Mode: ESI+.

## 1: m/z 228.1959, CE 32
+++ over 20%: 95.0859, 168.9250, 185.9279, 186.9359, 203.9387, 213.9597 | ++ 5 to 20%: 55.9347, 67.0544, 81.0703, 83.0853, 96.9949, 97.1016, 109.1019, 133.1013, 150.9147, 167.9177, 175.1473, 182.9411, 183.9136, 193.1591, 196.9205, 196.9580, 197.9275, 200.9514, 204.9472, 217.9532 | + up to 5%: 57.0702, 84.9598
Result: Ion formula probably C13H26NO2+. The call may need more than this one scan. Some main peaks are unassigned, so the spectrum may be mixed. The spectrum may be mixed. It comes off at 813 s.

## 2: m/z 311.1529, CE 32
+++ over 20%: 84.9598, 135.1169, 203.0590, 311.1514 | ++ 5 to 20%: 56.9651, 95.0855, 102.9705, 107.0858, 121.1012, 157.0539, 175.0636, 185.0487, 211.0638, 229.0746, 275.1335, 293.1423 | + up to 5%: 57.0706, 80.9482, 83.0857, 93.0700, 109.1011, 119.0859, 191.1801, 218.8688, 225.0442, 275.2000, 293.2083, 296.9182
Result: Small ions: 135.1169 C10H15+, 121.1012 C9H13+, 107.0858 C8H11+, 95.0855 C7H11+. The spectrum may be mixed. It comes off at 813 s.

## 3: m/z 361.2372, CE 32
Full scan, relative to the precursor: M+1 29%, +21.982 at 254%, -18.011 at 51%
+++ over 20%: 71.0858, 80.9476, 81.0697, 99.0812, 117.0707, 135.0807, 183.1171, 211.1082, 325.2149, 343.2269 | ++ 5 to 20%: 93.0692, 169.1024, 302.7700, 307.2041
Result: Precursor loses H2O to 343.2269. Small ions: 135.0807 C9H11O+, 81.0697 C6H9+, 71.0858 C5H11+. It comes off at 812 s.

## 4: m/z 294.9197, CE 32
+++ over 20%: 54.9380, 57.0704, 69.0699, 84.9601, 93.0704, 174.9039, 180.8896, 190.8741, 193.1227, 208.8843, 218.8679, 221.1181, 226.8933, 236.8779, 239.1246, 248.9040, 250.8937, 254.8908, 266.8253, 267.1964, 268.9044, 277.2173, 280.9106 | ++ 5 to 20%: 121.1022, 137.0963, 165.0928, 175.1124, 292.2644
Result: Likely inorganic or metal-containing ion. A better scan would help confirm this. Confidence 0.78. The spectrum may be mixed. It comes off at 811 s.

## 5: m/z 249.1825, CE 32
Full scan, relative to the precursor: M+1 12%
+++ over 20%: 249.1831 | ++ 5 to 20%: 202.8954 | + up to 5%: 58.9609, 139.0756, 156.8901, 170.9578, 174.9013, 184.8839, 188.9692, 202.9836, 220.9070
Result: Likely inorganic or metal-containing ion. Confidence 0.80. It comes off at 814 s.

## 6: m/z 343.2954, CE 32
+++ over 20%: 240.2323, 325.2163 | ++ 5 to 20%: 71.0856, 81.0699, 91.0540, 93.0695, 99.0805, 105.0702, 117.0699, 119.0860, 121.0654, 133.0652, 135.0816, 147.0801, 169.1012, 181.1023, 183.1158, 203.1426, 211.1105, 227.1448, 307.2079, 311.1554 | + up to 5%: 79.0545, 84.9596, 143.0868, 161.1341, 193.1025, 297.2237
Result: Ion formula probably C19H39N2O3+. Confidence 0.88. The spectrum may be mixed. It comes off at 814 s.
Peak assignments: 71.0856 C5H11+ | 79.0545 C6H7+ | 81.0699 C6H9+ | 91.0540 C7H7+ | 93.0695 C7H9+ | 99.0805 C6H11O+ | 105.0702 C8H9+ | 117.0699 C9H9+ | 119.0860 C9H11+ | 121.0654 C8H9O+ | 133.0652 C9H9O+ | 147.0801 C10H11O+ | 169.1012 C13H13+ | 240.2323 C15H30NO+

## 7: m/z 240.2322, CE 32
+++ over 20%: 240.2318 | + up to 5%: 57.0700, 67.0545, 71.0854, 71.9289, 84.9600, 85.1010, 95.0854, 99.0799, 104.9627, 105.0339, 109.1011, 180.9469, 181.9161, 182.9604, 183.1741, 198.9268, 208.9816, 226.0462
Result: Ion formula probably C15H30NO+. Possibly formed in the source. Confidence 0.78. The spectrum may be mixed. It comes off at 814 s.
Peak assignments: 57.0700 C4H9+ | 67.0545 C5H7+ | 71.0854 C5H11+ | 85.1010 C6H13+ | 95.0854 C7H11+ | 99.0799 C6H11O+ | 109.1011 C8H13+ | 183.1741 C12H23O+ | 240.2318 C15H30NO+ (precursor)

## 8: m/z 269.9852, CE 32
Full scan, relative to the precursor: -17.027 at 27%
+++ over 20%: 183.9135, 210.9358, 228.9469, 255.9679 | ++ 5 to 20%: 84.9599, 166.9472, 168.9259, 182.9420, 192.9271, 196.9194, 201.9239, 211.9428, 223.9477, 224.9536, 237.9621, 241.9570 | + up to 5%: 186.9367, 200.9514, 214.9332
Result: Likely inorganic or metal-containing ion. Confidence 0.80. It comes off at 813 s.

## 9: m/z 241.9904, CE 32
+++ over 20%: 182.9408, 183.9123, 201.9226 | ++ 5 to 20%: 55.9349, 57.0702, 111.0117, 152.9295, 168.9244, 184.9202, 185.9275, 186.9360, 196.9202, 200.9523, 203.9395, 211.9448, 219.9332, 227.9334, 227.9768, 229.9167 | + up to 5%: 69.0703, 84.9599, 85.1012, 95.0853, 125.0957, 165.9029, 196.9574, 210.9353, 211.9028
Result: Likely inorganic or metal-containing ion. Confidence 0.80. The spectrum may be mixed. It comes off at 813 s.

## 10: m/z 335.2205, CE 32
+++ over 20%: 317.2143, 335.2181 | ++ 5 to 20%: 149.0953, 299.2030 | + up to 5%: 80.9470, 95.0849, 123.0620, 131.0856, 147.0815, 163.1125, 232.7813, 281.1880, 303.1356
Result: Small ions: 131.0856 C10H11+. The spectrum may be mixed. It comes off at 812 s.

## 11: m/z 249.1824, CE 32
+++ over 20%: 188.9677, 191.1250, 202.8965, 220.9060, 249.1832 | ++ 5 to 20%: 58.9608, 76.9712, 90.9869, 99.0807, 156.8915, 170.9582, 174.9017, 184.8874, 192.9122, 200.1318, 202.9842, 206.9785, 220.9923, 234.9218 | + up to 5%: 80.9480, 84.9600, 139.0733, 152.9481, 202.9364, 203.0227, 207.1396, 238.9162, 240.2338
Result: Likely inorganic or metal-containing ion. Confidence 0.80. The spectrum may be mixed. It comes off at 811 s.

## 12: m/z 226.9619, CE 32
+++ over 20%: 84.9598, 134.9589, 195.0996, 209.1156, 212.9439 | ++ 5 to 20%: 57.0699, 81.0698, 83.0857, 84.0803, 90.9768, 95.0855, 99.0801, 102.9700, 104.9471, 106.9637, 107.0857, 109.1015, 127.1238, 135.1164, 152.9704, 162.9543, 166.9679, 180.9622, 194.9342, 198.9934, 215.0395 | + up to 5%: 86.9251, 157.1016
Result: Unassigned. The spectrum may be mixed. It comes off at 812 s.

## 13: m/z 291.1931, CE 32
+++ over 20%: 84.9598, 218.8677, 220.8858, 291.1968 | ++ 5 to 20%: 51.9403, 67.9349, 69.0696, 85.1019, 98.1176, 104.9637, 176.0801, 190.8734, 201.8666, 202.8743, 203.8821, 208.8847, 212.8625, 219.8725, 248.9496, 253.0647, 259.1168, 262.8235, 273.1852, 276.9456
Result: Likely inorganic or metal-containing ion. Confidence 0.80. The spectrum may be mixed. It comes off at 811 s.

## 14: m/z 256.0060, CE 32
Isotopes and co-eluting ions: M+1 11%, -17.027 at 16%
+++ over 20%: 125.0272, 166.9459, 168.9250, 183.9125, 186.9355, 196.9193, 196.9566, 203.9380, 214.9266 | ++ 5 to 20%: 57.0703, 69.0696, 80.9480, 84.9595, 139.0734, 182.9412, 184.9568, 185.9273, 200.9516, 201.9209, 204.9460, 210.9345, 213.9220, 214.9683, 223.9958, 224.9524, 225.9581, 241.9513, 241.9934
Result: Likely inorganic or metal-containing ion. Confidence 0.80. It comes off at 811 s.

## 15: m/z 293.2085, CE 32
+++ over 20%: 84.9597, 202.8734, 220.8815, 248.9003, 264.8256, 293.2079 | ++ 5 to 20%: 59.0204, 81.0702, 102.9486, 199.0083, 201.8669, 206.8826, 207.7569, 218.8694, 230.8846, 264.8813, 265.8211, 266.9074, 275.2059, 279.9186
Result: Likely inorganic or metal-containing ion. Confidence 0.80. The spectrum may be mixed. It comes off at 814 s.

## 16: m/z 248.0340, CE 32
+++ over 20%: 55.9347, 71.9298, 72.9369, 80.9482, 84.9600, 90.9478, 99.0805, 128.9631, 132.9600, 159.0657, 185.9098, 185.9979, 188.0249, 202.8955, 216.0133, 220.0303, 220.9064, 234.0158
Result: Likely inorganic or metal-containing ion. Confidence 0.80. It comes off at 813 s.

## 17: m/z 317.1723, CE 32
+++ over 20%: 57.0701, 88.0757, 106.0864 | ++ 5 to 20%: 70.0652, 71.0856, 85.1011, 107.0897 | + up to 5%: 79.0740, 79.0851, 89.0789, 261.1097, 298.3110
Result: Small ions: 106.0864 C4H12NO2+, 88.0757 C4H10NO+, 85.1011 C6H13+, 71.0856 C5H11+, 70.0652 C4H8N+, 57.0701 C4H9+. The spectrum may be mixed. It comes off at 813 s.

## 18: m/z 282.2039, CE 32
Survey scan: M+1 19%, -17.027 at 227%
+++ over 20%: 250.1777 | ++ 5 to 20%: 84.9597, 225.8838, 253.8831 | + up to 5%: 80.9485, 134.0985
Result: Ion formula probably C14H29NNaO3+. A better scan would help confirm this. Confidence 0.78. It comes off at 812 s.
Peak assignments: 250.1777 C13H25NNaO2+

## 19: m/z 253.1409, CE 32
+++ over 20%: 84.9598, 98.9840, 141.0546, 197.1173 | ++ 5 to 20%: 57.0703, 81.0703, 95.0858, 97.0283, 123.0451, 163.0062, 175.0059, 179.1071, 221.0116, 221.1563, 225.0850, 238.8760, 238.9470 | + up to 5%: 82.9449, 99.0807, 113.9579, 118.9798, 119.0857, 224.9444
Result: Ion formula probably C12H22NaO4+. The call may need more than this one scan. Confidence 0.59. The spectrum may be mixed. It comes off at 812 s.
Peak assignments: 57.0703 C4H9+ | 81.0703 C6H9+ | 95.0858 C7H11+ | 97.0283 C5H5O2+ | 99.0807 C6H11O+ | 119.0857 C9H11+ | 123.0451 C7H7O2+ | 141.0546 C7H9O3+ | 179.1071 C11H15O2+ | 197.1173 C11H17O3+

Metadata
Organism: Homo sapiens
Mass spectrometer: Thermo Q Exactive HF-X Orbitrap
Sample metadata: birth outcome: Not-live birth; clinical group: low semen quality; material: seminal plasma; chromatography: Reversed phase; Acquity UPLC HSS T3 C18 (100 x 2.1mm, 1.8um); seminal quality: LSQ
Project: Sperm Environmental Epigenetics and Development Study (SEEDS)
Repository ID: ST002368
